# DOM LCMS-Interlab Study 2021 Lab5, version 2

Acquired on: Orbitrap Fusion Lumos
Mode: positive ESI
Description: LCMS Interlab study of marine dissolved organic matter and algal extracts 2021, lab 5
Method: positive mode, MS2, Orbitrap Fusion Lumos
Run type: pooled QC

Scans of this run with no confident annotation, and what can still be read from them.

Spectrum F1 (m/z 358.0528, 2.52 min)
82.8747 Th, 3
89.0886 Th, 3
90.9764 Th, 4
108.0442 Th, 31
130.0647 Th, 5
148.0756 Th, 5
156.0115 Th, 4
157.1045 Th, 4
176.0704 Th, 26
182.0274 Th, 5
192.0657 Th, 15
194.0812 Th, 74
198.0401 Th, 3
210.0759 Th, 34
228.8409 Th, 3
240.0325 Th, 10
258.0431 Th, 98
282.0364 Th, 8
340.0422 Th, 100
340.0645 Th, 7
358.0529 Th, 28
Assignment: Mass differences fit H2O to 340.0422. Candidate ion formulas, none certain: C13H16N3O5S2+, score 0.75. Top candidate: [M+H]+ of C13H15N3O5S2. Assuming C13H16N3O5S2+: peaks explained: 340.0422 C13H14N3O4S2+, 282.0364 C11H12N3O2S2+, 258.0431 C10H12NO5S+, 240.0325 C10H10NO4S+, 210.0759 C10H12NO4+, 194.0812 C10H12NO3+, 192.0657 C10H10NO3+, 182.0274 C8H8NO2S+, 176.0704 C10H10NO2+, 156.0115 C6H6NO2S+, 148.0756 C9H10NO+, 130.0647 C9H8N+, 108.0442 C6H6NO+. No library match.

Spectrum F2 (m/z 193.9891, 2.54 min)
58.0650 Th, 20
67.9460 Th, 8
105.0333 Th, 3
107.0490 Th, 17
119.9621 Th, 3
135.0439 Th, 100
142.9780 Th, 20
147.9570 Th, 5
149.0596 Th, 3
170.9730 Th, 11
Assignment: Likely calcium adduct ion: CaC4H9NO3Cl+.

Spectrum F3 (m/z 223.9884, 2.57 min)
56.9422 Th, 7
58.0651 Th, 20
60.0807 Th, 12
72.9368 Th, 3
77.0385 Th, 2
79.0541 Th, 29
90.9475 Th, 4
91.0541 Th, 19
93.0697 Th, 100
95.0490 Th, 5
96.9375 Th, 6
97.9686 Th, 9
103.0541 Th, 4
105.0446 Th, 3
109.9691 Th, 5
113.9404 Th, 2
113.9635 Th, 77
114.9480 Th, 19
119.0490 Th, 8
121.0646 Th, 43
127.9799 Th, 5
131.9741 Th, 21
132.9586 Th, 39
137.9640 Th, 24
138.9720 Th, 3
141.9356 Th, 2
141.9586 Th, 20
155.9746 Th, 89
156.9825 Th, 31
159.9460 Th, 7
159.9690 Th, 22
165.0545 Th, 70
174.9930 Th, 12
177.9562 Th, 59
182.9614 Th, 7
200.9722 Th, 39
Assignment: Likely inorganic or metal-containing ion.

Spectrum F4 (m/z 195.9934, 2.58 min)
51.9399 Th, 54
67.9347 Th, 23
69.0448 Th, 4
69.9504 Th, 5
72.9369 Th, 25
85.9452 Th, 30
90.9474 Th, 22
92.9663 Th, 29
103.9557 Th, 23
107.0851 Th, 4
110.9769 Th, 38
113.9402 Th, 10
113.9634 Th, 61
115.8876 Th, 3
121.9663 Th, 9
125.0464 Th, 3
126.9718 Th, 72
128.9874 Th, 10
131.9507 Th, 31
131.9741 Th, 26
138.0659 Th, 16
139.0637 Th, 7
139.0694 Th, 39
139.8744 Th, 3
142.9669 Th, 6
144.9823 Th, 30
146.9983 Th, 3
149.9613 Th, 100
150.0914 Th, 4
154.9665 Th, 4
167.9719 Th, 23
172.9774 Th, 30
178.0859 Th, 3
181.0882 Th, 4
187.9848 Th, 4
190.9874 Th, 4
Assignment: Likely inorganic or metal-containing ion.

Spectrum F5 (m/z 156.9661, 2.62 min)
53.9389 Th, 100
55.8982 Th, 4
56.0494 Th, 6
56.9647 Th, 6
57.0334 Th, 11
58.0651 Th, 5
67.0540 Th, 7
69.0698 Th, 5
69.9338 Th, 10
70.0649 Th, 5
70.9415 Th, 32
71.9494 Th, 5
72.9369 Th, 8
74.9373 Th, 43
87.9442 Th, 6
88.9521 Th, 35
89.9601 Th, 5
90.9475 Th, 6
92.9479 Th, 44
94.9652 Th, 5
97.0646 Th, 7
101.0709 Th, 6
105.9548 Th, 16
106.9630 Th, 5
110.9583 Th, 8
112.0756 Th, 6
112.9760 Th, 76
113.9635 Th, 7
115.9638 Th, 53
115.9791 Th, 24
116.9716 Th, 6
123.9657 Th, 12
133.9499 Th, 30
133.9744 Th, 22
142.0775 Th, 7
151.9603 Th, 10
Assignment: Likely inorganic or metal-containing ion.

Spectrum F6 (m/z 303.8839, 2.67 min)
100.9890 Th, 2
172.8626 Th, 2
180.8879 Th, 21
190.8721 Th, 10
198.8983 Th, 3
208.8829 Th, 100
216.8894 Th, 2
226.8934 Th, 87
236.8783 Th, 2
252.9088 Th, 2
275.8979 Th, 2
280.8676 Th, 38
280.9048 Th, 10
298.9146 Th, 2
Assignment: Likely inorganic or metal-containing ion.

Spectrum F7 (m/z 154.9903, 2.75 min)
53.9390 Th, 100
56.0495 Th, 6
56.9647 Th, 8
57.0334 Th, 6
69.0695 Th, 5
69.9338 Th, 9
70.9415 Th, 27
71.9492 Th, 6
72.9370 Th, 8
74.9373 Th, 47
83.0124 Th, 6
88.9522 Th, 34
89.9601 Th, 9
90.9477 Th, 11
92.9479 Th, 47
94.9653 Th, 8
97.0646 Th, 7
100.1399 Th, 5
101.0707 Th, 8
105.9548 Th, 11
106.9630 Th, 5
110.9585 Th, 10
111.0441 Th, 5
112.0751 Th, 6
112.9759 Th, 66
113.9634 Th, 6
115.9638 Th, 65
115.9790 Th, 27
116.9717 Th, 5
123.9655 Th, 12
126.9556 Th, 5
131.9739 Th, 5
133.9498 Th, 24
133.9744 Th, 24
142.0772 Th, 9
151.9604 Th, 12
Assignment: Likely inorganic or metal-containing ion.

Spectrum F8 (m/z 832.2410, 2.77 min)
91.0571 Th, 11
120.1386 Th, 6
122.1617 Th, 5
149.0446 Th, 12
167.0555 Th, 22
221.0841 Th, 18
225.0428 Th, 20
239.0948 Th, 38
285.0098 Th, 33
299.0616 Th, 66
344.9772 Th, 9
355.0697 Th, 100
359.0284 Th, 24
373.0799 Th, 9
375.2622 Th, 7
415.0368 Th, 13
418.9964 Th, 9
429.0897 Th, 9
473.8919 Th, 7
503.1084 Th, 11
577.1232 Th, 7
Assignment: Likely siloxane background ion.
